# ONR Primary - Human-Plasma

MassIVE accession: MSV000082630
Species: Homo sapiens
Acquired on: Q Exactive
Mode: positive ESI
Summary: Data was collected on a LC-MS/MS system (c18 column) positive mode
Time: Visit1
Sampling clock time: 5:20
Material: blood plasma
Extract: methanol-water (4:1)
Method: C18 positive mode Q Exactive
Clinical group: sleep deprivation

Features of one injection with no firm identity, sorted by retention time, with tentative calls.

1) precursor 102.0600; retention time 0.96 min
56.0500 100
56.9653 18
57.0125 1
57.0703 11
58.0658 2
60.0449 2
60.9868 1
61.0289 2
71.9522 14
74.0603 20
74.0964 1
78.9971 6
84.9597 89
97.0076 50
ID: Not annotated.

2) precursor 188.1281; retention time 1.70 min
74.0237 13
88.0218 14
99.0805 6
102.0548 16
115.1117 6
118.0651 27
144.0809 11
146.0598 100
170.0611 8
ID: Tentative composition C9H18NO3+. This spectrum alone may not be enough to confirm it. Some main peaks are unassigned, so the spectrum may be mixed.

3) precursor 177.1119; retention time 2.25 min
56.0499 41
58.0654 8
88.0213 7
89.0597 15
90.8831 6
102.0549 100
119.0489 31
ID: Tentative composition C8H17O4+. Some main peaks are unassigned, so the spectrum may be mixed.

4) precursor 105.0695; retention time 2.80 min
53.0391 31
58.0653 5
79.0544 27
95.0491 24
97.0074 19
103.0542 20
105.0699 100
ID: The ion is C8H9+.

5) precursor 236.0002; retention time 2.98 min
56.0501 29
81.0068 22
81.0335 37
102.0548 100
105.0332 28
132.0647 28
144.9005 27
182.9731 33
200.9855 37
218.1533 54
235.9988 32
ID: Not annotated.

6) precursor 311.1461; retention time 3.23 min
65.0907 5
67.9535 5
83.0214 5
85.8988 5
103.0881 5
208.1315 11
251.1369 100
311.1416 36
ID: Not annotated.

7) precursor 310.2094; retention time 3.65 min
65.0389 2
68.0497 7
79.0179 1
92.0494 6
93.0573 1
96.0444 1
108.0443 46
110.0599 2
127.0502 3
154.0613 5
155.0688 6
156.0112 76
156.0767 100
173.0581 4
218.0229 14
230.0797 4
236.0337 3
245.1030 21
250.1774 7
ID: Small ions: 108.0443 C6H6NO+, 92.0494 C6H6N+, 68.0497 C4H6N+.

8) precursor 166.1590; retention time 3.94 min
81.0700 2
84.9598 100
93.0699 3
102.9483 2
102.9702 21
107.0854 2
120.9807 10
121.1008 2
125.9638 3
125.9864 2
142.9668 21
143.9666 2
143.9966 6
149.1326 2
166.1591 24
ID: The ion is C11H20N+. May be an in-source fragment. Some main peaks are unassigned, so the spectrum may be mixed.
